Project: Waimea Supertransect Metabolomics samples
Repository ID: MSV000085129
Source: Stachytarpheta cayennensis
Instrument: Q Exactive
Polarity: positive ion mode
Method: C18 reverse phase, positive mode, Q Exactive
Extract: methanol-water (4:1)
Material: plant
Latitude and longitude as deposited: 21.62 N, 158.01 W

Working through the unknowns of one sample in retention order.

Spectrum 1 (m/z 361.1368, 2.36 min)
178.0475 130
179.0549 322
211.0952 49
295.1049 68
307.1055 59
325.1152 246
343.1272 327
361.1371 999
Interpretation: Tentative composition C16H22N2NaO6+.
Annotated peaks: 178.0475: C7H9NNaO3+; 179.0549: C6H11O6+; 343.1272: C16H20N2NaO5+ (loss of H2O); 361.1371: C16H22N2NaO6+ precursor

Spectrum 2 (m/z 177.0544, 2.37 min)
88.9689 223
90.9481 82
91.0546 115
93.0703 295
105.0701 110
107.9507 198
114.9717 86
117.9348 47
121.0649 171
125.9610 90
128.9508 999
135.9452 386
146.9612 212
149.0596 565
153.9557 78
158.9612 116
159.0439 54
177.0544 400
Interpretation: Tentative composition C10H9O3+. Much of the strong signal is not assigned to this ion.

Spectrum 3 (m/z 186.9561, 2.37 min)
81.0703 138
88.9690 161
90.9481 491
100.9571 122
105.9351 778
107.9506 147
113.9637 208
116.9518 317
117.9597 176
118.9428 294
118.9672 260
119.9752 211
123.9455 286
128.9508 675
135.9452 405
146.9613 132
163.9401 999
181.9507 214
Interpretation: Reads as inorganic or metal-containing ion.

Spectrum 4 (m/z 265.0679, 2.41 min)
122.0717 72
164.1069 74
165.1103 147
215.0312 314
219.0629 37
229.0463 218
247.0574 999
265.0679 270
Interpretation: Tentative composition C11H14NaO6+.
Ranked candidates for C11H14O6 [M+Na]+: COC(=O)C1=COC(O)C2C(CO)=CCC12O (in silico) (0.11); COC(=O)C1=COC(O)=C2C(C)(O)CCC12O (0.06); COC(=O)C1=COC(O)C2C(C)=CC(O)C12O (0.06); COC(=O)C1=COC(O)C2C1C=CC2(O)CO (0.05); something else (0.72)
Annotated peaks: 247.0574: C11H12NaO5+ (loss of H2O); 265.0679: C11H14NaO6+ precursor

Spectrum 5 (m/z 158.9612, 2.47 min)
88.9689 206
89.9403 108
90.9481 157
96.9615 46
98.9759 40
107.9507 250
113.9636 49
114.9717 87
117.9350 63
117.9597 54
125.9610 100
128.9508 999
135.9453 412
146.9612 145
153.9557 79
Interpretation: Reads as inorganic or metal-containing ion.

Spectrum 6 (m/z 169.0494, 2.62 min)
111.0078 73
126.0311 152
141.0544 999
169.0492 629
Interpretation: [M+H]+ of C8H8O4; a weak lead is 2,6-Dimethoxyquinone, COC1=CC(=O)C=C(OC)C1=O or something close to it.
Ranked candidates for C8H8O4 [M+H]+: 2,6-Dimethoxyquinone, COC1=CC(=O)C=C(OC)C1=O (0.49); 3-methoxy-6-methylcyclohex-5-ene-1,2,4-trione, COC1C(=O)C=C(C)C(=O)C1=O (0.06); something else (0.45)
Annotated peaks: 111.0078: C5H3O3+ (loss of C3H6O); 126.0311: C6H6O3+•; 141.0544: C7H9O3+ (loss of CO); 169.0492: C8H9O4+ precursor

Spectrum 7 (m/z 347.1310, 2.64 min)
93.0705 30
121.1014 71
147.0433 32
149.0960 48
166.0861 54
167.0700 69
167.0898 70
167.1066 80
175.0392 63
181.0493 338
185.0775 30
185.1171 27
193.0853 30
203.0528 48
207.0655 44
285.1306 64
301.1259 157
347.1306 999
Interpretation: Ion C13H24NaO9+, likely [M+Na]+ of C13H24O9; structure open. A better scan would help confirm this.
Annotated peaks: 93.0705: C7H9+; 121.1014: C9H13+; 147.0433: C9H7O2+; 149.0960: C10H13O+; 167.0700: C9H11O3+; 167.1066: C10H15O2+; 175.0392: C10H7O3+; 181.0493: C9H9O4+; 185.0775: C7H14NaO4+; 185.1171: C10H17O3+; 193.0853: C11H13O3+; 203.0528: C6H12NaO6+; 207.0655: C11H11O4+; 285.1306: C12H22NaO6+ (loss of CH2O3); 301.1259: C12H22NaO7+ (loss of CH2O2); 347.1306: C13H24NaO9+ precursor

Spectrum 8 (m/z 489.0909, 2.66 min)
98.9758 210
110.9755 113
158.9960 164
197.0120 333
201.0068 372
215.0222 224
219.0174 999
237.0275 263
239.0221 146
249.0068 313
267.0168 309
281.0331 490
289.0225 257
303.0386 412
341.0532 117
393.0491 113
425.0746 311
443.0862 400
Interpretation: Reads as metal adduct ion.

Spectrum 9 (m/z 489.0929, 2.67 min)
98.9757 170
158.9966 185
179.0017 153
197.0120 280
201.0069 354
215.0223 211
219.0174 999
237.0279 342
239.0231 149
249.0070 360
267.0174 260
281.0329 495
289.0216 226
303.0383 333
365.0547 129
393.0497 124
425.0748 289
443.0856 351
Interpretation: Reads as metal adduct ion.

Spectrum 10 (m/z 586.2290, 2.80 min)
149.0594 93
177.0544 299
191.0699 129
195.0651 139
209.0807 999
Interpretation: Ranked ion formulas (unconfirmed): C30H36NO11+ (score 0.20, explains 96%). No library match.

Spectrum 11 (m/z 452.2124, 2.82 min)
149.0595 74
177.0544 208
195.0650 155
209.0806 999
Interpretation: [M+NH4]+ of C19H30O11; a weak lead is 7-O-Ethylmorroniside, CCOC1CC2C(C(=O)OC)=COC(OC3OC(CO)C(O)C(O)C3O)C2C(C)O1 or something close to it. Likely class: Prenol lipids.
Ranked candidates for C19H30O11 [M+NH4]+: 7-O-Ethylmorroniside, CCOC1CC2C(C(=O)OC)=COC(OC3OC(CO)C(O)C(O)C3O)C2C(C)O1 (0.36); Secologanin dimethyl acetal, C=CC1C(OC2OC(CO)C(O)C(O)C2O)OC=C(C(=O)OC)C1CC(OC)OC (0.04); CCOC1CC(C)(O)C2C(OC3OC(CO)C(O)C(O)C3O)OC=C(C(=O)OC)C12 (in silico) (0.04); CCOC1(C)CC(O)C2C(C(=O)OC)=COC(OC3OC(CO)C(O)C(O)C3O)C21 (in silico) (0.03); something else (0.53)
Annotated peaks: 149.0595: C9H9O2+; 177.0544: C10H9O3+; 195.0650: C10H11O4+; 209.0806: C11H13O4+

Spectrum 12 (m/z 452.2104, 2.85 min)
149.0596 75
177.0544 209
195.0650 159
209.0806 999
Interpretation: [M+NH4]+ of C19H30O11; a weak lead is 7-O-Ethylmorroniside, CCOC1CC2C(C(=O)OC)=COC(OC3OC(CO)C(O)C(O)C3O)C2C(C)O1 or something close to it. Likely class: Prenol lipids.
Ranked candidates for C19H30O11 [M+NH4]+: 7-O-Ethylmorroniside, CCOC1CC2C(C(=O)OC)=COC(OC3OC(CO)C(O)C(O)C3O)C2C(C)O1 (0.36); Secologanin dimethyl acetal, C=CC1C(OC2OC(CO)C(O)C(O)C2O)OC=C(C(=O)OC)C1CC(OC)OC (0.04); CCOC1CC(C)(O)C2C(OC3OC(CO)C(O)C(O)C3O)OC=C(C(=O)OC)C12 (in silico) (0.04); CCOC1(C)CC(O)C2C(C(=O)OC)=COC(OC3OC(CO)C(O)C(O)C3O)C21 (in silico) (0.03); something else (0.53)
Annotated peaks: 149.0596: C9H9O2+; 177.0544: C10H9O3+; 195.0650: C10H11O4+; 209.0806: C11H13O4+

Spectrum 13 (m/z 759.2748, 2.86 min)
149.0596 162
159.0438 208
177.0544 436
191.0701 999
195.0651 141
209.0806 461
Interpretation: Ranked ion formulas (unconfirmed): C40H43N2O13+ (score 0.25, explains 98%). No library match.

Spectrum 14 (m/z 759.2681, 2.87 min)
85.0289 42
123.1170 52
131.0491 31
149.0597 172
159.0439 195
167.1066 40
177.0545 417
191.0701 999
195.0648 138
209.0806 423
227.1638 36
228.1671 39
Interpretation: By mass alone: 123.1170 C9H15+. Ranked ion formulas (unconfirmed): C34H47O19+ (score 0.41, explains 85%). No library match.

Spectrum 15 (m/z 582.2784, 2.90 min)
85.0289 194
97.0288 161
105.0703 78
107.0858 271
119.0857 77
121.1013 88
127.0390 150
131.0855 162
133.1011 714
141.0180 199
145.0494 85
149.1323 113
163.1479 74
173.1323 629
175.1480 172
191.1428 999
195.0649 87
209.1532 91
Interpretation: By mass alone: 173.1323 C13H17+, 163.1479 C12H19+, 149.1323 C11H17+, 133.1011 C10H13+, 131.0855 C10H11+, 127.0390 C6H7O3+, 121.1013 C9H13+, 119.0857 C9H11+, 107.0858 C8H11+, 105.0703 C8H9+, 97.0288 C5H5O2+, 85.0289 C4H5O2+. No formula scored well. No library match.
